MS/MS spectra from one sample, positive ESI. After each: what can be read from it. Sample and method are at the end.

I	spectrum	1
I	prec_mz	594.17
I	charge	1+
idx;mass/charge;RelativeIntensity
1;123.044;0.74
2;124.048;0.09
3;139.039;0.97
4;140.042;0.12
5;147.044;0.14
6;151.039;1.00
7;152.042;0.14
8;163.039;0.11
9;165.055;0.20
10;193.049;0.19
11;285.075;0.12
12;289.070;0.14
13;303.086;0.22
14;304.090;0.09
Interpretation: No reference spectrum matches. Formula: undetermined. Low-mass fragments fit 151.039 C8H7O3+, 139.039 C7H7O3+, 123.044 C7H7O2+. RT 1.9 min.

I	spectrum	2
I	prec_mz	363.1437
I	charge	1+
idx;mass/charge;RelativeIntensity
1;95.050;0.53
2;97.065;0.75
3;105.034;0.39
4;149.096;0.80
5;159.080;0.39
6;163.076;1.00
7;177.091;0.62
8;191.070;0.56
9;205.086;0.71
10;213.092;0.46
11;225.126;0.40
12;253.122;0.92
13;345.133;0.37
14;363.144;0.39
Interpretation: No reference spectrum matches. Formula: undetermined. Low-mass fragments fit 159.080 C11H11O+, 149.096 C10H13O+, 97.065 C6H9O+, 95.050 C6H7O+. RT 2.1 min.

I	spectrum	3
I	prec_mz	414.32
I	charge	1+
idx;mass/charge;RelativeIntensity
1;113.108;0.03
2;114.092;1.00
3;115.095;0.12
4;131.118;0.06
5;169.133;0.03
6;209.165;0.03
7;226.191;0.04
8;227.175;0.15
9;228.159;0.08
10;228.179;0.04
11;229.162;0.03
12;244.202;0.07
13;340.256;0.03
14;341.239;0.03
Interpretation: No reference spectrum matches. Formula: undetermined. Low-mass fragments fit 131.118 C6H15N2O+, 114.092 C6H12NO+. RT 1.8 min.

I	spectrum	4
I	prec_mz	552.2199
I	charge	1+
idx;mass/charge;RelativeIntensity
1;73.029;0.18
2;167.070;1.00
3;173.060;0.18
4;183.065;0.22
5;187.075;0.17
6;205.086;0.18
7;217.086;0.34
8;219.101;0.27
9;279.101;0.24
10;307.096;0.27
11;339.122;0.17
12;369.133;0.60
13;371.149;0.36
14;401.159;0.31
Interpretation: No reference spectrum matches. Formula: undetermined. Low-mass fragments fit 73.029 C3H5O2+. RT 2.0 min.

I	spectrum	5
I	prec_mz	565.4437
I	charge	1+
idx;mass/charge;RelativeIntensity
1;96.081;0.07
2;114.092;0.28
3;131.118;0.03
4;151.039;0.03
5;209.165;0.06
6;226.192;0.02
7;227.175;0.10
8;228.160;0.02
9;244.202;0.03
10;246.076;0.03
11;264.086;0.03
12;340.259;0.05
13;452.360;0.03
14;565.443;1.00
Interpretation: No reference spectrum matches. Formula: undetermined. Low-mass fragments fit 151.039 C8H7O3+, 131.118 C6H15N2O+, 114.092 C6H12NO+, 96.081 C6H10N+. RT 1.9 min.

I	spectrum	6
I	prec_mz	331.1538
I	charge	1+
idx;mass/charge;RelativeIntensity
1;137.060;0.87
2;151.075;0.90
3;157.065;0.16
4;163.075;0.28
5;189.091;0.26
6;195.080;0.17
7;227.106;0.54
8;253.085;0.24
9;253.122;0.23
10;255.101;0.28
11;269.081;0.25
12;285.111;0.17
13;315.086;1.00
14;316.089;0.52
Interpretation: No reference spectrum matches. Formula: undetermined. Low-mass fragments fit 157.065 C11H9O+. RT 2.0 min.

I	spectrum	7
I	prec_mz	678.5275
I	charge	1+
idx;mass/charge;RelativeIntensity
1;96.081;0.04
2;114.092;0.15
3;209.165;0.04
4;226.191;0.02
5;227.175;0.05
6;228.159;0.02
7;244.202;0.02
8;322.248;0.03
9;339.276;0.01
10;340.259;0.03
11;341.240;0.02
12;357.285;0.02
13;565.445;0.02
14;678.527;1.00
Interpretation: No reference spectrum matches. Formula: undetermined. Low-mass fragments fit 114.092 C6H12NO+, 96.081 C6H10N+. RT 2.1 min.

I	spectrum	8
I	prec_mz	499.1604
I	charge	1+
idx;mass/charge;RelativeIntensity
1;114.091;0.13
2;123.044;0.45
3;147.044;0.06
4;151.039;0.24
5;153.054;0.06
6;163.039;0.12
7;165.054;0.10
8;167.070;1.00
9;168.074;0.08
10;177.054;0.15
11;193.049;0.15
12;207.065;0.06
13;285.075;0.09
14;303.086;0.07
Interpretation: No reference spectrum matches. Formula: undetermined. Low-mass fragments fit 153.054 C8H9O3+, 151.039 C8H7O3+, 123.044 C7H7O2+, 114.091 C6H12NO+. RT 2.0 min.

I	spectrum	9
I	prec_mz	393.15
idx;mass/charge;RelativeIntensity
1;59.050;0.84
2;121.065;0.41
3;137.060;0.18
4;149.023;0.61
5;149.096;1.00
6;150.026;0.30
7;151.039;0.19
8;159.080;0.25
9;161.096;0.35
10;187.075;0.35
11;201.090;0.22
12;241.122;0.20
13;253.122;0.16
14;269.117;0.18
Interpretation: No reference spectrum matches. Formula: undetermined. Low-mass fragments fit 159.080 C11H11O+, 151.039 C8H7O3+, 149.096 C10H13O+, 149.023 C8H5O3+, 121.065 C8H9O+. Often a marker: 149.023 (phthalate); isomers are possible. RT 1.8 min.

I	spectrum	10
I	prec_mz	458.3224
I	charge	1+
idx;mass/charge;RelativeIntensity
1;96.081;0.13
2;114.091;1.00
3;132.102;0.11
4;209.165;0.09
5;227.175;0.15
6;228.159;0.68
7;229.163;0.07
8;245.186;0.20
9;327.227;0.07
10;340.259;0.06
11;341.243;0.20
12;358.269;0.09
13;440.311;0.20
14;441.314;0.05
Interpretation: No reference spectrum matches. Formula: undetermined. Low-mass fragments fit 132.102 C6H14NO2+, 114.091 C6H12NO+, 96.081 C6H10N+. RT 2.0 min.

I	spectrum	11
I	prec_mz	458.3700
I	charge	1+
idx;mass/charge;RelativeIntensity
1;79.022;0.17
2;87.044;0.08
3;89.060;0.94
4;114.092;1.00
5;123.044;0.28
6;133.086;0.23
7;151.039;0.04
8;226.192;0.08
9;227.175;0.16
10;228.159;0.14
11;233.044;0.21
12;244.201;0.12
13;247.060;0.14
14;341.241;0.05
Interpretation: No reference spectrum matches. Formula: undetermined. Low-mass fragments fit 133.086 C6H13O3+, 123.044 C7H7O2+, 114.092 C6H12NO+, 89.060 C4H9O2+, 87.044 C4H7O2+. Often a marker: 133.086 (polyethylene glycol unit), 89.060 (polyethylene glycol unit); isomers are possible. RT 1.8 min.

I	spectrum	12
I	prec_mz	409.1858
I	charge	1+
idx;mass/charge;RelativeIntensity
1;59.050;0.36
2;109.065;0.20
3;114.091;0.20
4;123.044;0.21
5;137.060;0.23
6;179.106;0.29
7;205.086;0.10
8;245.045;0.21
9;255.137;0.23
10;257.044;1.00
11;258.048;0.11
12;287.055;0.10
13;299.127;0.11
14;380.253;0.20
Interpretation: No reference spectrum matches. Formula: undetermined. Low-mass fragments fit 123.044 C7H7O2+, 114.091 C6H12NO+, 109.065 C7H9O+. RT 1.8 min.

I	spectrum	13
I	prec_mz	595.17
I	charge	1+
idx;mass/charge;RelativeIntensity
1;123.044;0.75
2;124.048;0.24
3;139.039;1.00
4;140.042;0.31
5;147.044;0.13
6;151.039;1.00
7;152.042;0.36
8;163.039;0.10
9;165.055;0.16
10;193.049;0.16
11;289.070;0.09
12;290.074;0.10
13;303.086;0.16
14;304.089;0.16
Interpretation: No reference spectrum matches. Formula: undetermined. Low-mass fragments fit 151.039 C8H7O3+, 139.039 C7H7O3+, 123.044 C7H7O2+. RT 1.9 min.

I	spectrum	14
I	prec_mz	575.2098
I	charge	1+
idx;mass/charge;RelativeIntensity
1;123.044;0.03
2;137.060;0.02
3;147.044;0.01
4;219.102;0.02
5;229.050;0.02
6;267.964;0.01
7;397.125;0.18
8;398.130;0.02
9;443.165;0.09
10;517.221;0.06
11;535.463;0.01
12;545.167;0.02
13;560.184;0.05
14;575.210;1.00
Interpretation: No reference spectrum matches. Formula: undetermined. Low-mass fragments fit 137.060 C8H9O2+, 123.044 C7H7O2+. RT 2.0 min.

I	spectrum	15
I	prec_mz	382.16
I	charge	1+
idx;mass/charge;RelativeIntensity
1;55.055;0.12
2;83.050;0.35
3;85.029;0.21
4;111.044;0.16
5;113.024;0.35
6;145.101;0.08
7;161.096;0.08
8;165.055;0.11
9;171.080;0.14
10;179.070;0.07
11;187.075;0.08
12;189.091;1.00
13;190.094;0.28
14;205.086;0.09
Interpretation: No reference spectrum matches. Formula: undetermined. Low-mass fragments fit 161.096 C11H13O+, 145.101 C11H13+, 113.024 C5H5O3+, 111.044 C6H7O2+, 85.029 C4H5O2+, 83.050 C5H7O+. RT 1.8 min.

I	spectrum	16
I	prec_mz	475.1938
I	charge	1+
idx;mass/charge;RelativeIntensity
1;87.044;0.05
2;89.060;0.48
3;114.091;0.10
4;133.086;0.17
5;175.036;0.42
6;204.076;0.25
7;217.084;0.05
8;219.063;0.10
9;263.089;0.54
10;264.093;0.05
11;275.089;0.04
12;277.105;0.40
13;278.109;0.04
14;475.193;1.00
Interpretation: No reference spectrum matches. Formula: undetermined. Low-mass fragments fit 133.086 C6H13O3+, 114.091 C6H12NO+, 89.060 C4H9O2+, 87.044 C4H7O2+. Often a marker: 133.086 (polyethylene glycol unit), 89.060 (polyethylene glycol unit); isomers are possible. RT 1.8 min.

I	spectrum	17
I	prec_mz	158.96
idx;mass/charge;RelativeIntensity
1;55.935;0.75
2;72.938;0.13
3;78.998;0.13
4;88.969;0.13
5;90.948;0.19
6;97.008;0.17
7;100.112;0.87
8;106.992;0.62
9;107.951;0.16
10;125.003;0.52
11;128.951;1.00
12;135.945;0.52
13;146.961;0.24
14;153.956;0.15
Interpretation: Likely inorganic or metal-containing ion. RT 1.8 min.

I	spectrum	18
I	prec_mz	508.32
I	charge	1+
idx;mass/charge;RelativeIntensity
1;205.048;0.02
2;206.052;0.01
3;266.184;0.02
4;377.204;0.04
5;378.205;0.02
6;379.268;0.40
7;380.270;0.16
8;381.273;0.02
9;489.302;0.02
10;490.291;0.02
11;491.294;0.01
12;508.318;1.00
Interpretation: Ion formula probably C24H44N4NaO6+. What was isolated is the M+1 isotope of that ion. RT 1.8 min.

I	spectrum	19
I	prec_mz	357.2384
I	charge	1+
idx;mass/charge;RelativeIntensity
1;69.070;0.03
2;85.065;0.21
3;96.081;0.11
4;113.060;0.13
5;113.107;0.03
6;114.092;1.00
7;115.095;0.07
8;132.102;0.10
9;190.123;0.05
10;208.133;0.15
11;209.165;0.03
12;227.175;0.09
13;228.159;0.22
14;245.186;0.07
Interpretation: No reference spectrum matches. Formula: undetermined. Low-mass fragments fit 132.102 C6H14NO2+, 114.092 C6H12NO+, 113.060 C6H9O2+, 96.081 C6H10N+, 85.065 C5H9O+. RT 2.0 min.

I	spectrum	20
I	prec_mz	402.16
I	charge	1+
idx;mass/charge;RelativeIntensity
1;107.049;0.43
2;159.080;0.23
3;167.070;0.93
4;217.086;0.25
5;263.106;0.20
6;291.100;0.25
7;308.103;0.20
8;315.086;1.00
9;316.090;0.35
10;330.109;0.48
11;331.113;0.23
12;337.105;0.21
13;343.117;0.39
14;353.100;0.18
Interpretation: Likely calcium adduct ion: CaC14H34O8S+. RT 2.0 min.

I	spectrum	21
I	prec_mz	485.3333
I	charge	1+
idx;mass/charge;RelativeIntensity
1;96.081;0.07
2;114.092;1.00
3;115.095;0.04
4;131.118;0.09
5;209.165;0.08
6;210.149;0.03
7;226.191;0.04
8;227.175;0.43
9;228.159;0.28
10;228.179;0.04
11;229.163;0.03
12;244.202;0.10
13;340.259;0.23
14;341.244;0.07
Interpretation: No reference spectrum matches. Formula: undetermined. Low-mass fragments fit 131.118 C6H15N2O+, 114.092 C6H12NO+, 96.081 C6H10N+. RT 1.8 min.

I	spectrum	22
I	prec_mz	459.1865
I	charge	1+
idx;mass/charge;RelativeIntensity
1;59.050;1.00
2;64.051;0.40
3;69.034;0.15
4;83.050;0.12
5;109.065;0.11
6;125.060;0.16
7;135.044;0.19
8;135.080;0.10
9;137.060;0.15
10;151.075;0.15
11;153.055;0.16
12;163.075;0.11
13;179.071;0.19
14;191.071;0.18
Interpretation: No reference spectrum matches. Formula: undetermined. Low-mass fragments fit 153.055 C8H9O3+, 135.080 C9H11O+, 125.060 C7H9O2+, 109.065 C7H9O+, 83.050 C5H7O+, 69.034 C4H5O+. RT 2.0 min.

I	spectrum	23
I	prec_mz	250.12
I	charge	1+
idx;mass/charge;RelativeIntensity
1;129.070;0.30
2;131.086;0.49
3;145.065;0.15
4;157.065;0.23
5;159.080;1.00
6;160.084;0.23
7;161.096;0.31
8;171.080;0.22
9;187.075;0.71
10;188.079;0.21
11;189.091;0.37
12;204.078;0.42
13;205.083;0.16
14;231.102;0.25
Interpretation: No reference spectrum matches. Formula: undetermined. Low-mass fragments fit 171.080 C12H11O+, 159.080 C11H11O+, 131.086 C10H11+, 129.070 C10H9+. RT 2.0 min.

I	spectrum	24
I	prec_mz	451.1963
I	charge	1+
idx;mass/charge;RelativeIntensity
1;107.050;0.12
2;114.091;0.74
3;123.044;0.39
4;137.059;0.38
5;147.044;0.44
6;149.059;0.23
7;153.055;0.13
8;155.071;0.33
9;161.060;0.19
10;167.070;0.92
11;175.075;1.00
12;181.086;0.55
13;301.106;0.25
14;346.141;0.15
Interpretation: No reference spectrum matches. Formula: undetermined. Low-mass fragments fit 155.071 C8H11O3+, 153.055 C8H9O3+, 123.044 C7H7O2+, 114.091 C6H12NO+, 107.050 C7H7O+. RT 2.0 min.

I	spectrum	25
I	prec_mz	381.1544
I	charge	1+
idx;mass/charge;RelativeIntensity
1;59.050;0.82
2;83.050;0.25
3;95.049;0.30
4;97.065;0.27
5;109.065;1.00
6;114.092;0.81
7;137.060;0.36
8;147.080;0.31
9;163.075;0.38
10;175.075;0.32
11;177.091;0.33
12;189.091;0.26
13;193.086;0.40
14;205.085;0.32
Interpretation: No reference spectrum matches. Formula: undetermined. Low-mass fragments fit 114.092 C6H12NO+, 109.065 C7H9O+, 97.065 C6H9O+, 95.049 C6H7O+, 83.050 C5H7O+. RT 2.1 min.

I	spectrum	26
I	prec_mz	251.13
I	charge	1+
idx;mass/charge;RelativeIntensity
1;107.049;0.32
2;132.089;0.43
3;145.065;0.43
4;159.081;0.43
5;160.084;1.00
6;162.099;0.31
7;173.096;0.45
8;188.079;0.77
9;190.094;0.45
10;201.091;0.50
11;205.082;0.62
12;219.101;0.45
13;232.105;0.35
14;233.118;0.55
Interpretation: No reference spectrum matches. Formula: undetermined. Low-mass fragments fit 107.049 C7H7O+. RT 2.0 min.

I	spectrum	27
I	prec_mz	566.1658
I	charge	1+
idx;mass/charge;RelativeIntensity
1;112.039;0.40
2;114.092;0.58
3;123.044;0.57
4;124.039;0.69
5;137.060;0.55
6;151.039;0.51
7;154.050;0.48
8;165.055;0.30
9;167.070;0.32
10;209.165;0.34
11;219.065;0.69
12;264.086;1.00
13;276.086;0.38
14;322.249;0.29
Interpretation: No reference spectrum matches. Formula: undetermined. Low-mass fragments fit 154.050 C7H8NO3+, 151.039 C8H7O3+, 124.039 C6H6NO2+, 123.044 C7H7O2+, 114.092 C6H12NO+, 112.039 C5H6NO2+. RT 2.1 min.

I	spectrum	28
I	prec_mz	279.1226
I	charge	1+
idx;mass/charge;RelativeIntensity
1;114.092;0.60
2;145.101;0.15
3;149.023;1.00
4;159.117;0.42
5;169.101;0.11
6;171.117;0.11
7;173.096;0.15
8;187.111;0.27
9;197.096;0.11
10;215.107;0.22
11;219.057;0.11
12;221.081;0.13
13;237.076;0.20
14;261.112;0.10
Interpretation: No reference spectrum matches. Formula: undetermined. Low-mass fragments fit 171.117 C13H15+, 169.101 C13H13+, 159.117 C12H15+, 149.023 C8H5O3+, 145.101 C11H13+, 114.092 C6H12NO+. Often a marker: 149.023 (phthalate); isomers are possible. RT 1.8 min.

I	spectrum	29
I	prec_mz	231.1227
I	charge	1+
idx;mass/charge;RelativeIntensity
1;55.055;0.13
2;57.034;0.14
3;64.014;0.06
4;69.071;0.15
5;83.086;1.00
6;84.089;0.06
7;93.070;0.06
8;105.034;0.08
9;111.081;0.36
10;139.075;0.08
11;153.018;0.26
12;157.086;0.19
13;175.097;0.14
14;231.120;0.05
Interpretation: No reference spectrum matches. Formula: undetermined. Low-mass fragments fit 157.086 C8H13O3+, 111.081 C7H11O+, 93.070 C7H9+, 83.086 C6H11+, 69.071 C5H9+. RT 1.9 min.

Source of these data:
Organism or sample type: Euphorbiaceae
Instrument: Q-Exactive Plus
Preparation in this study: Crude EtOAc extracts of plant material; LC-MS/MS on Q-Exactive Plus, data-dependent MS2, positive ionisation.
Method: Q-Exactive Plus, ddMS2, positive mode
Material: plant crude extract
Extract: ethyl acetate
Setting: New Caledonia
Title: New Caledonian Euphorbiaceae part2
